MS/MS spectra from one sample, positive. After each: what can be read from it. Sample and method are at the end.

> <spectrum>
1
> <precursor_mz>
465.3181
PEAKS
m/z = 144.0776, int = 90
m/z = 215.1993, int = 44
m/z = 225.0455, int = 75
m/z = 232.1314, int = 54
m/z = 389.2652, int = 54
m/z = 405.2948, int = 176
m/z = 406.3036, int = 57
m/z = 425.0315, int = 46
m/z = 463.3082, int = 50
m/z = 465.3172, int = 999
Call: Tentative composition C27H45O6+. This scan alone may not settle the call. RT 7.6 min.

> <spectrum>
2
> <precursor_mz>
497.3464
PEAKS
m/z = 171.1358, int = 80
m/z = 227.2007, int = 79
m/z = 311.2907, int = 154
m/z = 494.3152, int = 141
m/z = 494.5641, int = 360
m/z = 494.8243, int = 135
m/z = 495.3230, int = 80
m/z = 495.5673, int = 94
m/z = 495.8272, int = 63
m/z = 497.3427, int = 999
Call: Tentative composition C28H49O7+. This scan alone may not settle the call. RT 7.8 min.

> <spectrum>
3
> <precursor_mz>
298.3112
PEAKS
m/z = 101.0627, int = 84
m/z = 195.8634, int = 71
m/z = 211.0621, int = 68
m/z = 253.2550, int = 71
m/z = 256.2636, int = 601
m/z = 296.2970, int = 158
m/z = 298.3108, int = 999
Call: Likely formula C19H39NO ([M+H]+, ion C19H40NO+). (p = 0.80). RT 7.8 min.
Candidates for C19H39NO [M+H]+, with the chance of each: Hexadecanoic acid propylamide, CCCCCCCCCCCCCCCC(=O)NCCC, p=12%; Palmitoylisopropylamide, CCCCCCCCCCCCCCCC(=O)NC(C)C, p=8%; other, p=80%
Peak assignments: 256.2636 C16H34NO+ (C3H6 lost); 298.3108 C19H40NO+ (precursor)

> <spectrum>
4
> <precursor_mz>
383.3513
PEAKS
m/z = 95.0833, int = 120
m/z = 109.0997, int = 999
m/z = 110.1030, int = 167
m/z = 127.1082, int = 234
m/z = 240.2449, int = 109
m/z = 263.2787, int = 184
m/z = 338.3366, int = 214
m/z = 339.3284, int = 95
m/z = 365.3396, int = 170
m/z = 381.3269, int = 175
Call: Ion formula C24H47O3+; adduct and structure open. This scan alone may not settle the call. RT 7.8 min.

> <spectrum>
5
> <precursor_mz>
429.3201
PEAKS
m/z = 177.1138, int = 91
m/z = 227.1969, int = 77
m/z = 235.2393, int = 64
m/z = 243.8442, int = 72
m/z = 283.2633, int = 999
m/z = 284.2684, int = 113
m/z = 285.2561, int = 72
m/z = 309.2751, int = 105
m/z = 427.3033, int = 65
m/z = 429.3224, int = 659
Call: Tentative composition C24H45O6+. (p = 0.62). RT 7.5 min.
Peak assignments: 283.2633 C18H35O2+; 285.2561 C21H33+; 429.3224 C24H45O6+ (precursor)

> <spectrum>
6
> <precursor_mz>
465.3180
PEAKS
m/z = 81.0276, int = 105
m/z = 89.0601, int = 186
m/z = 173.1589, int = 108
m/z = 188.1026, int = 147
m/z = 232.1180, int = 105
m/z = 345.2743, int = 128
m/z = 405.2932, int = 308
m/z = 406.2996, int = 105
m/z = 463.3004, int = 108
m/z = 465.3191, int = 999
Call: Tentative composition C25H46NaO6+. RT 7.7 min.

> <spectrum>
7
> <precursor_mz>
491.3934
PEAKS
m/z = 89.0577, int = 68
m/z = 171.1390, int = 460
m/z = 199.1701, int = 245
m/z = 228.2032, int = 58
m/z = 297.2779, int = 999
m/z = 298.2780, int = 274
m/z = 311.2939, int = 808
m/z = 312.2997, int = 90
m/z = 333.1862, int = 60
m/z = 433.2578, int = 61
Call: Likely formula C27H54O7 ([M+H]+, ion C27H55O7+). This scan alone may not settle the call. (p = 0.91). RT 7.8 min.
Candidates for C27H54O7 [M+H]+, with the chance of each: CCCCCCCCCCCCCCCCC(=O)OCCOCCOCCOCCOCCO (in silico), p=15%; other, p=85%
Peak assignments: 199.1701 C12H23O2+; 297.2779 C19H37O2+; 311.2939 C20H39O2+

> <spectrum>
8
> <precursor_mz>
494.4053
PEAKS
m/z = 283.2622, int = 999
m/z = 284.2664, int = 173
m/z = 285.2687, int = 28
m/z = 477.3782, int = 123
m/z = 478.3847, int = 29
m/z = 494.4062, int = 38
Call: Ion formula C26H56NO7+; adduct and structure open. Much of the strong signal is not assigned to this ion. RT 7.6 min.

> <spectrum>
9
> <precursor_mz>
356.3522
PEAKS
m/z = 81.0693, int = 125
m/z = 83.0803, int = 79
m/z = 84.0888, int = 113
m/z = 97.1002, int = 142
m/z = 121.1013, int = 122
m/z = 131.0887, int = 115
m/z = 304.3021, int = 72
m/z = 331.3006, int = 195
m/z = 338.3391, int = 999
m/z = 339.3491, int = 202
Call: Likely formula C22H45NO2 ([M+H]+, ion C22H46NO2+). (p = 0.81). RT 7.1 min.
Peak assignments: 81.0693 C6H9+; 97.1002 C7H13+; 121.1013 C9H13+; 338.3391 C22H44NO+ (H2O lost)

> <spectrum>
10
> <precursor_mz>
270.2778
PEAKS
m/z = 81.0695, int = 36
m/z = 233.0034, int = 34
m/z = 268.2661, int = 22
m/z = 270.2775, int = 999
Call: Ion formula C17H36NO+; adduct and structure open. This scan alone may not settle the call. RT 7.6 min.

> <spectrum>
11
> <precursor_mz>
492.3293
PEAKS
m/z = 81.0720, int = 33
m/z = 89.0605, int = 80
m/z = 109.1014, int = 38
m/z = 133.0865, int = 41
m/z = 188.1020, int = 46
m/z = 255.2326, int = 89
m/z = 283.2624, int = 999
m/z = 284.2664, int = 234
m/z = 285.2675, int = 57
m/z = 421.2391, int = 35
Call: Tentative composition C28H46NO6+. This scan alone may not settle the call. (p = 0.73). RT 7.3 min.
Peak assignments: 255.2326 C16H31O2+; 283.2624 C18H35O2+

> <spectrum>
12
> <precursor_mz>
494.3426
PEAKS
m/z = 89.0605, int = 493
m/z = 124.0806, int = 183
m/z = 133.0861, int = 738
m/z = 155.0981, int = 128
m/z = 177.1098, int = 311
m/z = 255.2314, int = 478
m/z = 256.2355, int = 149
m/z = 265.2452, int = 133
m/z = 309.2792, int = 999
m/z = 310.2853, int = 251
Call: Small ions: 133.0861 C6H13O3+, 89.0605 C4H9O2+. Possible markers: 133.0861 (polyethylene glycol unit), 89.0605 (polyethylene glycol unit). RT 7.4 min.

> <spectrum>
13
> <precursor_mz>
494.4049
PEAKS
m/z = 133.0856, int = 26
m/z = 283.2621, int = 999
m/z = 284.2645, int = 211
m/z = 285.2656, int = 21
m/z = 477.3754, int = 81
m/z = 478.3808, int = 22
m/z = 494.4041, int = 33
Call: Ion formula C26H56NO7+; adduct and structure open. Much of the strong signal is not assigned to this ion. RT 7.6 min.

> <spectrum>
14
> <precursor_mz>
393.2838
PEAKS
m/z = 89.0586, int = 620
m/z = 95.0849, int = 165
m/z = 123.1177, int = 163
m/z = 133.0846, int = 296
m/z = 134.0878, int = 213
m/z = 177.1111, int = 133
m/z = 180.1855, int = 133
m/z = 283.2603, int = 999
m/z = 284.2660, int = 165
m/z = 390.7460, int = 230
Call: Small ions: 95.0849 C7H11+, 89.0586 C4H9O2+. Possible markers: 89.0586 (polyethylene glycol unit). RT 7.4 min.

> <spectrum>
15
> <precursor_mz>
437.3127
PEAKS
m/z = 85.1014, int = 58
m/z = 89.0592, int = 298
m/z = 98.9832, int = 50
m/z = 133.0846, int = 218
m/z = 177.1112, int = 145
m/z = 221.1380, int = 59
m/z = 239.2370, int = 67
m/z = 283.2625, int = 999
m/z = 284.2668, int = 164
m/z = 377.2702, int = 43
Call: Small ions: 89.0592 C4H9O2+, 85.1014 C6H13+. Possible markers: 89.0592 (polyethylene glycol unit). RT 7.4 min.

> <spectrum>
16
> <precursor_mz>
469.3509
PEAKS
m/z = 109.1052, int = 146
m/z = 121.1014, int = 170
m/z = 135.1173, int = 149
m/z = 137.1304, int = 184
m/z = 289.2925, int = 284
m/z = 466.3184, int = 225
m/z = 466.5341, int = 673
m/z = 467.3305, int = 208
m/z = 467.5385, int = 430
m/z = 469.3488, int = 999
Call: Tentative composition C27H49O6+. This scan alone may not settle the call. RT 7.8 min.

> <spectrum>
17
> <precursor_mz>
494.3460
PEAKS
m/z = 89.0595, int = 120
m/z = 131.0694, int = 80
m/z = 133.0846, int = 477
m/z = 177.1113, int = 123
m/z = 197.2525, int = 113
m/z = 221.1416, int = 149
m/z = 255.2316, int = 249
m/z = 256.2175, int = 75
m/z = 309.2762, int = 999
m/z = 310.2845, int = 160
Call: Tentative composition C28H48NO6+. This scan alone may not settle the call. (p = 0.75). RT 7.4 min.
Peak assignments: 131.0694 C6H11O3+; 221.1416 C13H19NO2+•; 255.2316 C16H31O2+; 309.2762 C20H37O2+

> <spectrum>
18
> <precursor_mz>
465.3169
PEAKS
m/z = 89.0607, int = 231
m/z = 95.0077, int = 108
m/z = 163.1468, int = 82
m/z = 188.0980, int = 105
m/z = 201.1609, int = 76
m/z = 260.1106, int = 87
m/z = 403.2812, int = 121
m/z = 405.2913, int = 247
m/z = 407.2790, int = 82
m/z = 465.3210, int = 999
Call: Tentative composition C25H46NaO6+. This scan alone may not settle the call. RT 7.7 min.

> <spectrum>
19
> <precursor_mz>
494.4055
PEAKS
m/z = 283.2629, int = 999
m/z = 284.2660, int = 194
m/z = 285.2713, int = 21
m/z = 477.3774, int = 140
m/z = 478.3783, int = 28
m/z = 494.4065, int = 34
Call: Ion formula C26H56NO7+; adduct and structure open. Much of the strong signal is not assigned to this ion. RT 7.5 min.

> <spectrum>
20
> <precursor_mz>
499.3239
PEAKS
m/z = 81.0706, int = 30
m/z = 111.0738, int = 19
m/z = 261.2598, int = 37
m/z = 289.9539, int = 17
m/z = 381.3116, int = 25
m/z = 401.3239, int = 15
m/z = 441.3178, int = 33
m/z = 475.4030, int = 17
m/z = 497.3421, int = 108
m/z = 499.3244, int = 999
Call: Small ions: 81.0706 C6H9+. RT 7.4 min.

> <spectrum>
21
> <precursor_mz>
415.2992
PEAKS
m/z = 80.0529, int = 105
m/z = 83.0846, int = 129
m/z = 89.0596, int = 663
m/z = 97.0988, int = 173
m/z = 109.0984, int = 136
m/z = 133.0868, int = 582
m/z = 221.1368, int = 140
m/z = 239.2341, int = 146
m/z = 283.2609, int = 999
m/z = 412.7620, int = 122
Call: Small ions: 89.0596 C4H9O2+, 83.0846 C6H11+. Possible markers: 89.0596 (polyethylene glycol unit). RT 7.4 min.

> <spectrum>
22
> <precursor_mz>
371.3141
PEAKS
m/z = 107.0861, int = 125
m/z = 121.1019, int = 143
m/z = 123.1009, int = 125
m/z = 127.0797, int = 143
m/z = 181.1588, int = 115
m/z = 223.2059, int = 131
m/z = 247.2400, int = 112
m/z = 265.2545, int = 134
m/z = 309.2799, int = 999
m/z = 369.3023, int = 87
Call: Ion formula C22H43O4+; adduct and structure open. This scan alone may not settle the call. (p = 0.95). RT 7.7 min.
Peak assignments: 107.0861 C8H11+; 121.1019 C9H13+; 181.1588 C12H21O+; 223.2059 C15H27O+; 309.2799 C20H37O2+ (C2H6O2 lost)

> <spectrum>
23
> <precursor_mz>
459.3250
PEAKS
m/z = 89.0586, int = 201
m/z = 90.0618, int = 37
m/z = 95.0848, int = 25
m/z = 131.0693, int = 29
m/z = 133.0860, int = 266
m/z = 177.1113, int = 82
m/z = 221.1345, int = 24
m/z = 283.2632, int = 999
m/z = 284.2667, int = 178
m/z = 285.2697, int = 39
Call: Tentative composition C27H43N2O4+. This scan alone may not settle the call. (p = 0.59). RT 7.3 min.
Peak assignments: 283.2632 C18H35O2+

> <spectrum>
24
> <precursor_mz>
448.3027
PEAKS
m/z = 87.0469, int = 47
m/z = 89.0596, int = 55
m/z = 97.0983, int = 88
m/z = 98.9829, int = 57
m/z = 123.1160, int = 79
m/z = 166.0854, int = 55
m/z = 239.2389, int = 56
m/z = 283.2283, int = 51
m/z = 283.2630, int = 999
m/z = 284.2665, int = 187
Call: Tentative composition C26H42NO5+. This scan alone may not settle the call. (p = 0.83). RT 7.4 min.
Peak assignments: 123.1160 C9H15+; 166.0854 C9H12NO2+; 283.2630 C18H35O2+

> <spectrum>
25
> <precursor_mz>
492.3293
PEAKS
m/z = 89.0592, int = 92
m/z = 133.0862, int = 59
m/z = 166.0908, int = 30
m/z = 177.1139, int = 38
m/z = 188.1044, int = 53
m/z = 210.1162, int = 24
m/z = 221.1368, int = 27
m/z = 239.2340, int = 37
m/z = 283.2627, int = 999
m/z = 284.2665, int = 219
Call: Tentative composition C28H46NO6+. This scan alone may not settle the call. (p = 0.72). RT 7.3 min.
Peak assignments: 283.2627 C18H35O2+

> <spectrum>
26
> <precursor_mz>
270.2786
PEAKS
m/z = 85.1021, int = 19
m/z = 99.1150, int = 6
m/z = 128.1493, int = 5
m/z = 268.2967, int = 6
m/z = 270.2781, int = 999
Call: Ion formula C17H36NO+; adduct and structure open. This scan alone may not settle the call. RT 7.6 min.

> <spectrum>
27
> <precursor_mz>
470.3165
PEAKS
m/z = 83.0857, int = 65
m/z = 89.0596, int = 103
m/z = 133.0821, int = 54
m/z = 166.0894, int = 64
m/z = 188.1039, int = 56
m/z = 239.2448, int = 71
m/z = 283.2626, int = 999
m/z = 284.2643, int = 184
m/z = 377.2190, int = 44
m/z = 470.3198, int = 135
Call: Small ions: 89.0596 C4H9O2+, 83.0857 C6H11+. RT 7.3 min.

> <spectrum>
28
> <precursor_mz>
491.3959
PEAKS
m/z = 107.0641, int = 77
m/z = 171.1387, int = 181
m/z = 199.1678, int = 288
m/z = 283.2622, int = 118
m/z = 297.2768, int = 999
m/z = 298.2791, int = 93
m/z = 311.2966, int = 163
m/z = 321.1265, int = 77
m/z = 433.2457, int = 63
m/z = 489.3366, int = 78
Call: Likely formula C27H54O7 ([M+H]+, ion C27H55O7+). This scan alone may not settle the call. (p = 0.83). RT 7.8 min.
Candidates for C27H54O7 [M+H]+, with the chance of each: CCCCCCCCCCCCCCCCC(=O)OCCOCCOCCOCCOCCO (in silico), p=14%; other, p=86%
Peak assignments: 199.1678 C12H23O2+; 283.2622 C18H35O2+; 297.2768 C19H37O2+

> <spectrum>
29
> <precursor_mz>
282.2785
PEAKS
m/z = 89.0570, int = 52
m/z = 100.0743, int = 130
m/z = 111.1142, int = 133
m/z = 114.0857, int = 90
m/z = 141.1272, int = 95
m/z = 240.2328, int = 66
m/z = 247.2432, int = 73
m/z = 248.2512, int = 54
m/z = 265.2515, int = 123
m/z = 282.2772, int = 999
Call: Ion formula C18H36NO+; adduct and structure open. RT 7.2 min.

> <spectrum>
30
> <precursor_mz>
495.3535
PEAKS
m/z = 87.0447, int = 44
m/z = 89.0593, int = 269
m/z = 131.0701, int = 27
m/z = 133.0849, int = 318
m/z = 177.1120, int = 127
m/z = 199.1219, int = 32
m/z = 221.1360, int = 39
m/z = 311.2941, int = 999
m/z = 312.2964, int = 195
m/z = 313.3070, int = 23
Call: Tentative composition C24H52N2O6P+. This scan alone may not settle the call. (p = 0.70). RT 7.9 min.
Peak assignments: 87.0447 C4H7O2+; 311.2941 C20H39O2+

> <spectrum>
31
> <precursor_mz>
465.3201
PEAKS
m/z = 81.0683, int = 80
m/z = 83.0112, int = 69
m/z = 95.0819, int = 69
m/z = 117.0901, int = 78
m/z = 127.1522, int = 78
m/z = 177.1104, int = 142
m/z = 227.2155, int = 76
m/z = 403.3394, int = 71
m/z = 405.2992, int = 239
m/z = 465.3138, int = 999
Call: Precursor loses C2H4O2 to 405.2992. RT 7.7 min.

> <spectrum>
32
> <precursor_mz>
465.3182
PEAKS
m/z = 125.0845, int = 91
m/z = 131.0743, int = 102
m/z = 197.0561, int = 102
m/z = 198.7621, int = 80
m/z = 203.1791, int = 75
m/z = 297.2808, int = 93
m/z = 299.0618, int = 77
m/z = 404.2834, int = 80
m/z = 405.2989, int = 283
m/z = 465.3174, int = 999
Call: Tentative composition C25H46NaO6+. This scan alone may not settle the call. RT 7.6 min.

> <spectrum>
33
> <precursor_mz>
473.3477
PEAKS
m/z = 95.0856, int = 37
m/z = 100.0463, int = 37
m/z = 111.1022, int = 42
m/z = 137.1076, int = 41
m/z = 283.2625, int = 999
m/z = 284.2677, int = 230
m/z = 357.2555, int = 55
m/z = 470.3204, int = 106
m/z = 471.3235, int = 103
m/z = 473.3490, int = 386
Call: Tentative composition C26H49O7+. This scan alone may not settle the call. (p = 0.77). RT 7.5 min.
Candidates for C26H48O7 [M+H]+, with the chance of each: 6-[2-(2-hexadecanoyloxyethoxy)ethoxy]-6-oxohexanoic acid, CCCCCCCCCCCCCCCC(=O)OCCOCCOC(=O)CCCCC(=O)O (in silico), p=6%; bkos#36, CC1OC(OCCCCCCCCCCCCCCCCCC(=O)CC(=O)O)C(O)CC1O, p=4%; other, p=90%
Peak assignments: 283.2625 C18H35O2+; 473.3490 C26H49O7+ (precursor)

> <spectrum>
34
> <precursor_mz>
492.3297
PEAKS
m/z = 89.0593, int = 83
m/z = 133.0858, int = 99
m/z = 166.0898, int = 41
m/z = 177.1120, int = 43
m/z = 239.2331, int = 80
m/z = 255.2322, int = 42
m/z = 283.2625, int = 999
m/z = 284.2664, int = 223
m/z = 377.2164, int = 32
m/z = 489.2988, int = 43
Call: Tentative composition C28H46NO6+. This scan alone may not settle the call. (p = 0.74). RT 7.3 min.
Peak assignments: 255.2322 C16H31O2+; 283.2625 C18H35O2+

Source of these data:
Organism: Homo sapiens
Mass spectrometer: maXis
Preparation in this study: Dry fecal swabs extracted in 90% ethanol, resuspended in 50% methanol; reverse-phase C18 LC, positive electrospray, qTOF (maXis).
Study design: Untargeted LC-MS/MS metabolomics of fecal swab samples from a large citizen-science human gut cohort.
Clinical group: unhealthy (not otherwise specified)
Extract: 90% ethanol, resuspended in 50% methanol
Material: feces
Project: AmericanGut3K dataset
